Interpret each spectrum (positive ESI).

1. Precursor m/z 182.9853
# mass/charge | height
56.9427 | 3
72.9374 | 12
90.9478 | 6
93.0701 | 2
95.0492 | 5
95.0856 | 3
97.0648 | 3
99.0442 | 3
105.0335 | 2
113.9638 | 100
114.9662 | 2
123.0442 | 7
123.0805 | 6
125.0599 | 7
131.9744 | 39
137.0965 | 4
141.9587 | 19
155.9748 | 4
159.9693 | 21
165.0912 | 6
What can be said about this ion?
Reads as inorganic or metal-containing ion. RT = 0.1 min

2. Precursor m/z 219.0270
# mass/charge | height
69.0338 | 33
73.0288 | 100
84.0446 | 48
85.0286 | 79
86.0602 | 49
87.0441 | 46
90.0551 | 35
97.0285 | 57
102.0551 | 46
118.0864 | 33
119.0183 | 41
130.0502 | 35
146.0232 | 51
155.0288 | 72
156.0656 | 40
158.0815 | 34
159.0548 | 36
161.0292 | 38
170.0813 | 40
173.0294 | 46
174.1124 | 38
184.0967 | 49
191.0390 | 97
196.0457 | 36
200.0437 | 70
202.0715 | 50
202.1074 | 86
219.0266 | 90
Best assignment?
By mass alone: 130.0502 C5H8NO3+, 102.0551 C4H8NO2+, 90.0551 C3H8NO2+, 86.0602 C4H8NO+, 85.0286 C4H5O2+, 84.0446 C4H6NO+, 73.0288 C3H5O2+. Possible markers: 84.0446 (glutamate or glutamine fragment). No confident formula. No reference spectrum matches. RT = 0.3 min

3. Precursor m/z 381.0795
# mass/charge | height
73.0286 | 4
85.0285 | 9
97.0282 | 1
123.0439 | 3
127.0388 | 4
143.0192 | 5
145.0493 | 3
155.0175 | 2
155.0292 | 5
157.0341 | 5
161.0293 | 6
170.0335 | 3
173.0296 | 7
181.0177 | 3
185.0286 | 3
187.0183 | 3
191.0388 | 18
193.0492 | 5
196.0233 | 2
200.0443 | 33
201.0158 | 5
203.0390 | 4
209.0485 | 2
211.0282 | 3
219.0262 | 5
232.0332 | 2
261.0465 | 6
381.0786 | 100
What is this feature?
Tentative composition C15H18NaO10+. This scan alone may not settle the call. RT = 0.3 min.
Fragment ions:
  381.0786 C15H18NaO10+ (precursor)
  219.0262 C9H8NaO5+
  203.0390 C4H11O9+
  201.0158 C9H6NaO4+
  200.0443 C10H9NaO3+•
  193.0492 C10H9O4+
  185.0286 C4H9O8+
  173.0296 C3H9O8+
  157.0341 C3H9O7+
  145.0493 C6H9O4+
  143.0192 C2H7O7+
  127.0388 C6H7O3+
  123.0439 C7H7O2+
  97.0282 C5H5O2+
  85.0285 C4H5O2+
  73.0286 C3H5O2+

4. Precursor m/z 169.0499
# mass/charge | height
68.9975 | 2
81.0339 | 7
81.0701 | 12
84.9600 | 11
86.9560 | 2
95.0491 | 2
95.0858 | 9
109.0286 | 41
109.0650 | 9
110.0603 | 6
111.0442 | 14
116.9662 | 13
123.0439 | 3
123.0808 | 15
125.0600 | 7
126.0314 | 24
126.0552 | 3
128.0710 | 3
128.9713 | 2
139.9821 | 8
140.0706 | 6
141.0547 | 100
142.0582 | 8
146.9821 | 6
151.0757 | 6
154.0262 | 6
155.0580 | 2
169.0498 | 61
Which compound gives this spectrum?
Ion C8H9O4+, likely [M+H]+ of C8H8O4; structure open. RT = 0.1 min.
Chance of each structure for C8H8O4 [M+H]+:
  (4-methoxy-6-oxocyclohexa-1,3-dien-1-yl) formate, COC1=CC=C(OC=O)C(=O)C1: 0.05
  3-methoxy-6-methylcyclohex-5-ene-1,2,4-trione, COC1C(=O)C=C(C)C(=O)C1=O: 0.04
  (4-hydroxy-3-methoxyphenyl) formate, COc1cc(OC=O)ccc1O: 0.03
  none of these: 0.88
Fragment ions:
  169.0498 C8H9O4+ (precursor)
  141.0547 C7H9O3+
  126.0314 C6H6O3+•
  125.0600 C7H9O2+
  111.0442 C6H7O2+
  109.0286 C6H5O2+
  81.0701 C6H9+
  81.0339 C5H5O+

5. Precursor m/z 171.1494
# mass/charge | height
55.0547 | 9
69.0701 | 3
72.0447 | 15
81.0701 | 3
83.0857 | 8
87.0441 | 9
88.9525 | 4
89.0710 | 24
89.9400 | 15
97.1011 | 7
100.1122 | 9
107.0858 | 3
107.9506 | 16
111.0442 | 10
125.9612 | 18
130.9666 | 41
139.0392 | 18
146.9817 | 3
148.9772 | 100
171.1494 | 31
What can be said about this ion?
Tentative composition C9H19N2O+. Some main peaks are unassigned, so the spectrum may be mixed. RT = 0.1 min

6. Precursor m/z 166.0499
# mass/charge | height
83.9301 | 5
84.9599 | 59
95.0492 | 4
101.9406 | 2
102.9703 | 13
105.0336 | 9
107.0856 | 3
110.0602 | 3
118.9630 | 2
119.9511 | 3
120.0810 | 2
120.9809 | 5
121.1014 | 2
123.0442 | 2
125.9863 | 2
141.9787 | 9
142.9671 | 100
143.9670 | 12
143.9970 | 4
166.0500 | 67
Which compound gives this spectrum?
Tentative composition C8H8NO3+. This scan alone may not settle the call. Some main peaks are unassigned, so the spectrum may be mixed. RT = 0.1 min

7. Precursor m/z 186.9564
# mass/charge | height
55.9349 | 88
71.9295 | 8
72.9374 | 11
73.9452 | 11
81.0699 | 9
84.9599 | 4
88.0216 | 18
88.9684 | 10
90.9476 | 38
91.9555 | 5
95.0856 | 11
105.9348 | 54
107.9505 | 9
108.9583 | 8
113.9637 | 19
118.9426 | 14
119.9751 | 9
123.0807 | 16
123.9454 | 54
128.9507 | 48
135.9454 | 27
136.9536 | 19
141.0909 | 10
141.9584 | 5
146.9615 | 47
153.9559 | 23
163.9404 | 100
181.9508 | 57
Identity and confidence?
Reads as inorganic or metal-containing ion. RT = 0.1 min

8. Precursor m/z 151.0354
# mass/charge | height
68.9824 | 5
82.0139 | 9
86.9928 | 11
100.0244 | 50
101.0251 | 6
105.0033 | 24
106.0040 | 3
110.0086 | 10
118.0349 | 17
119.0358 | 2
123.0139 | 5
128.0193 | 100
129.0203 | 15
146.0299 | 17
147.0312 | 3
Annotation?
Probably not a sample metabolite as such: magnesium adduct ion, MgC5H7N2O2+. RT = 0.2 min

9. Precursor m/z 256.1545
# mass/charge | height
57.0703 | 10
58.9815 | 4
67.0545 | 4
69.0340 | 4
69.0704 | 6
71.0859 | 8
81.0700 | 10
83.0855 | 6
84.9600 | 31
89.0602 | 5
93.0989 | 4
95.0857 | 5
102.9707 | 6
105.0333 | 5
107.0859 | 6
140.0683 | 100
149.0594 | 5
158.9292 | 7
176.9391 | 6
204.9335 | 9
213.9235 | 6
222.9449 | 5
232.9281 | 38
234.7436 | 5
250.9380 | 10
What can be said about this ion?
Tentative composition C13H22NO4+. Another ion of the same compound would help confirm this. Some main peaks are unassigned, so the spectrum may be mixed. RT = 0.1 min

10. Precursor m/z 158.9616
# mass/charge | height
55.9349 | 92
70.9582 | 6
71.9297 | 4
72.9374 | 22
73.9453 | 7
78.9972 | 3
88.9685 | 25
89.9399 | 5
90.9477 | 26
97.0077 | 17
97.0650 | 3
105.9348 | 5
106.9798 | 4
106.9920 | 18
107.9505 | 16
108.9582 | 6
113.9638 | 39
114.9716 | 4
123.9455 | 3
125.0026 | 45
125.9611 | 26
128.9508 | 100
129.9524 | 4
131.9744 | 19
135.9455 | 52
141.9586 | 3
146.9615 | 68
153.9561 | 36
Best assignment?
Reads as inorganic or metal-containing ion. RT = 0.1 min

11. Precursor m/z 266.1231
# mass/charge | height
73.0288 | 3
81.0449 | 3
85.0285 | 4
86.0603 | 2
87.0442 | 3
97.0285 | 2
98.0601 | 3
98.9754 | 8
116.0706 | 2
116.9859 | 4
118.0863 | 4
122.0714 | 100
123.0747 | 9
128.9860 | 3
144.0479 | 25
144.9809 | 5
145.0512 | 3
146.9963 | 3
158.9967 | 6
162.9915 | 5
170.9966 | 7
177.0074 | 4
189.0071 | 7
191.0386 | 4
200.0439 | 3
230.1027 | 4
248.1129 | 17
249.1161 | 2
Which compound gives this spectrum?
Tentative composition C10H20NO7+. This scan alone may not settle the call. RT = 0.3 min

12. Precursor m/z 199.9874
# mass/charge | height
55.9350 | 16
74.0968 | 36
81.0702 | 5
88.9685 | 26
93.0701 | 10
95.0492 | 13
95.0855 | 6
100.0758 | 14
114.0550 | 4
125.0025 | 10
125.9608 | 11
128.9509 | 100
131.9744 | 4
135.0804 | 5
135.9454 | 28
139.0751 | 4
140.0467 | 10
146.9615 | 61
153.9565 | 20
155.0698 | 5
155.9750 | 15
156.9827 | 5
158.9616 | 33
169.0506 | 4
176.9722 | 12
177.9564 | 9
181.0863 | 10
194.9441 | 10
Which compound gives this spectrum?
Probably not a sample metabolite as such: iron adduct ion, FeC5H8N2O3+. RT = 0.1 min

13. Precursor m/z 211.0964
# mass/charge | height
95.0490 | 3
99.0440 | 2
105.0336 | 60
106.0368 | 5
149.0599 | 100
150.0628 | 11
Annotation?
Tentatively 2-(2-Hydroxyethoxy)ethyl benzoate, O=C(OCCOCCO)c1ccccc1 or a related isomer (C11H14O4, [M+H]+). Likely class: Benzene and substituted derivatives. RT = 0.1 min.
Chance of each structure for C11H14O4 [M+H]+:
  2-(2-Hydroxyethoxy)ethyl benzoate, O=C(OCCOCCO)c1ccccc1: 0.44
  none of these: 0.56
Fragment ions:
  149.0599 C9H9O2+
  105.0336 C7H5O+

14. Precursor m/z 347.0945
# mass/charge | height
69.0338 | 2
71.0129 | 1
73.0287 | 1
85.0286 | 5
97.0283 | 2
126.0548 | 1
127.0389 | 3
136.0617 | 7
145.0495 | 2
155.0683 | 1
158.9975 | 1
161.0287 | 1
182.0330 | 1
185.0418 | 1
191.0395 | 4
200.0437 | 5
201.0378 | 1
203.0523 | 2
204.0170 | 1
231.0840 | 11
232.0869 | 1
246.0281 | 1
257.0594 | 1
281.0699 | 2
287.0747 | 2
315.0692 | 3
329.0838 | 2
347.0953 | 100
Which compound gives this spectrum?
Tentative composition C12H20NaO10+. RT = 0.3 min.
Fragment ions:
  347.0953 C12H20NaO10+ (precursor)
  329.0838 C12H18NaO9+
  315.0692 C11H16NaO9+
  287.0747 C10H16NaO8+
  231.0840 C8H16NaO6+
  203.0523 C6H12NaO6+
  201.0378 C6H10NaO6+
  185.0418 C6H10NaO5+
  155.0683 C6H12NaO3+
  145.0495 C6H9O4+
  127.0389 C6H7O3+
  97.0283 C5H5O2+
  85.0286 C4H5O2+
  73.0287 C3H5O2+
  71.0129 C3H3O2+
  69.0338 C4H5O+

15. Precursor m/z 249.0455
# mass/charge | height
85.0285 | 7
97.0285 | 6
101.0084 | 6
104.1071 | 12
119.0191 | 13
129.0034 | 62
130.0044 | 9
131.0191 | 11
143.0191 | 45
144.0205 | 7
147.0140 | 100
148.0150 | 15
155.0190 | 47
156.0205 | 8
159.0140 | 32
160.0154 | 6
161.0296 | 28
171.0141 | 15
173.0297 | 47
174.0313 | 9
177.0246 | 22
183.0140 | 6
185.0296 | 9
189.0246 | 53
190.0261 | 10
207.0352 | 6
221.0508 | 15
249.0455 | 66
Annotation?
Losses from the precursor: CO to 221.0508, C2H4O2 to 189.0246. Candidate ion formulas, none certain: C6H9N4O7+ 0.15. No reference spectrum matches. RT = 0.3 min

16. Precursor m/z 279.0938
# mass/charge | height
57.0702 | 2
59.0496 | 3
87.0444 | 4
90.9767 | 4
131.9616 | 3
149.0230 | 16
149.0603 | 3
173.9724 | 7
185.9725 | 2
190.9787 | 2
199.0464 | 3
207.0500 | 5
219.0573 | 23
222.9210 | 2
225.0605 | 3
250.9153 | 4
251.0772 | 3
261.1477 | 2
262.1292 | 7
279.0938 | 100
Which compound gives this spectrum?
Composition C18H16OP+; not identified further. This scan alone may not settle the call. RT = 0.2 min

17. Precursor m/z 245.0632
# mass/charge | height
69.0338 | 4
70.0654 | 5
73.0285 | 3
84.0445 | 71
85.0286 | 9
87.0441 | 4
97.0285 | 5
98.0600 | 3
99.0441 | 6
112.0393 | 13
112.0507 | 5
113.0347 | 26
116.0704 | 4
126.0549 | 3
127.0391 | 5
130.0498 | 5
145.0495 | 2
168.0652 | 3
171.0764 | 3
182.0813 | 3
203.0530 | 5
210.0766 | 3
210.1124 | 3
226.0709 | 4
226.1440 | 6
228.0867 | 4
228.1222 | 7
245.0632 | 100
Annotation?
Tentative composition C8H14NaO7+. This scan alone may not settle the call. RT = 0.3 min

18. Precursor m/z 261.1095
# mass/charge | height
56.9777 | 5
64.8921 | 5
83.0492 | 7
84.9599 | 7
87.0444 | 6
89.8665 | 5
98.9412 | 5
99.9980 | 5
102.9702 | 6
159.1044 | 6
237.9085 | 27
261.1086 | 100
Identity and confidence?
Tentative composition C13H18NaO4+. Another ion of the same compound would help confirm this. RT = 0.1 min

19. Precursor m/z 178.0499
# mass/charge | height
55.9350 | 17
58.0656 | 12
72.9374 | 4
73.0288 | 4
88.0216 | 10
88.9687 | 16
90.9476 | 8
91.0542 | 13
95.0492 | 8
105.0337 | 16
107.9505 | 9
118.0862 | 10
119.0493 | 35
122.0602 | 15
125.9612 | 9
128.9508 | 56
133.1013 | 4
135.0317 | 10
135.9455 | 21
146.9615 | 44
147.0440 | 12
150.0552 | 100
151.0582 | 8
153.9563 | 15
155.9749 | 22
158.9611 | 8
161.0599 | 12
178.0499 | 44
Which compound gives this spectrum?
Tentative composition C9H8NO3+. RT = 0.1 min

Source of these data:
Organism or sample type: Homo sapiens
MS platform: Q Exactive
Method: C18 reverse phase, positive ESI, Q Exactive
Time: day 0
Extract: ethanol-water (9:1)
Material: arm skin swab
